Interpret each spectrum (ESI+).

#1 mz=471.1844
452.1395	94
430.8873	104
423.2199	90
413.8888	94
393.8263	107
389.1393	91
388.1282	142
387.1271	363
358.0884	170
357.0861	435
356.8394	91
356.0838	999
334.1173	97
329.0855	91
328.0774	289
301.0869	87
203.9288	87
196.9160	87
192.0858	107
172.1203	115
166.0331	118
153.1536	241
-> Likely CNC(=O)c1ccccc1Sc1ccc2c(C=Cc3ccccn3)nn(C3CCCCO3)c2c1 (C27H26N4O2S, [M+H]+). Estimated probability 0.72. It comes off at 4.3 min.
Candidates for C27H26N4O2S [M+H]+, with the chance of each: CNC(=O)c1ccccc1Sc1ccc2c(C=Cc3ccccn3)nn(C3CCCCO3)c2c1 0.72 | other 0.28
Peaks: m/z 166.0331 C8H8NOS+ (*Sc1ccccc1C(=O)NC) | m/z 192.0858 C11H14NS+ | m/z 328.0774 C21H14NOS+ | m/z 329.0855 C19H13N4S+ | m/z 356.0838 C21H14N3OS+ | m/z 387.1271 C22H19N4OS+ (*n1nc(C=Cc2ccccn2)c2ccc(Sc3ccccc3C(=O)NC)cc21) | m/z 389.1393 C25H17N4O+ (loss of C2H10OS) | m/z 423.2199 C27H27N4O+ (loss of OS)

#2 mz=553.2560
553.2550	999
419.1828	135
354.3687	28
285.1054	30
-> Ion formula probably C33H38NaO6+. Estimated probability 0.51. It comes off at 9.5 min.

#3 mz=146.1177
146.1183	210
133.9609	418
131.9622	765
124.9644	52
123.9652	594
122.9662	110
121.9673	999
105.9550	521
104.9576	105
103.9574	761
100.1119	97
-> Ion formula probably C7H16NO2+. Much of the strong signal is not assigned to this ion. It comes off at 12.1 min.

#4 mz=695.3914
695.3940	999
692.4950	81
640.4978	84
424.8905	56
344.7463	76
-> Ion formula probably C39H60KO8+. Another ion of the same compound would help confirm this. It comes off at 9.4 min.

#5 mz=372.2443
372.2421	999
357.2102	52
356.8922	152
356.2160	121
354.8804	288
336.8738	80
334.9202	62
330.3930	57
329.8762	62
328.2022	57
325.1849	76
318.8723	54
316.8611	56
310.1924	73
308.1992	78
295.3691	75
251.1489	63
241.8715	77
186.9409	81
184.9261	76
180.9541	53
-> Ion formula probably C25H30N3+. It comes off at 5.5 min.

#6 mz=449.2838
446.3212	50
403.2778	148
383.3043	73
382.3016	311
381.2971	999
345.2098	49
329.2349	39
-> Neutral losses: CH2O2 to 403.2778. Candidate ion formulas, none certain: C25H41N2O3S+, score 0.31. It comes off at 10.1 min.

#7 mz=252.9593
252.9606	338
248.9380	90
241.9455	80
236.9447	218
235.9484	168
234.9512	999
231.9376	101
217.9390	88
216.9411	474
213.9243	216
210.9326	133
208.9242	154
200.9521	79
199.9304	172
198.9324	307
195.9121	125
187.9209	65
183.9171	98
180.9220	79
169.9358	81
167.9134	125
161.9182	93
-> Likely inorganic or metal-containing ion. This scan alone may not settle the call. Estimated probability 0.70. It comes off at 13.5 min.

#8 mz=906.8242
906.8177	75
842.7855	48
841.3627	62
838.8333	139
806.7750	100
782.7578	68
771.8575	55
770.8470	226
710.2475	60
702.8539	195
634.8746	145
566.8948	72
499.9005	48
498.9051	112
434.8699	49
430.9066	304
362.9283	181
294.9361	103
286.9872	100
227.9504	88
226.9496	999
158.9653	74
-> Likely salt cluster ion: C13H13O26Na14+. This scan alone may not settle the call. Estimated probability 0.88. It comes off at 12.6 min.

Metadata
Mass spectrometer: maXis
Study design: Subgingival and supragingival biofilms from adults with chronic periodontitis were sampled before and after a sodium hypochlorite or water rinse. Metabolite profiles were measured by LC-MS/MS and related to pocket depth and treatment over three visits.
Preparation in this study: Tooth scrapings extracted with 2:1:1 methanol-acetonitrile-water, sonicated, dried, redissolved in 80% methanol; UPLC Kinetex C18, maXis Q-TOF, positive ESI, m/z 50-2000, data-dependent MS/MS.
Sample: time: month 3 (visit 3); method: C18 reversed-phase UPLC, maXis Q-TOF, positive ESI; clinical group: chronic periodontitis
Dataset: Periodontitis
Keywords: periodontitis
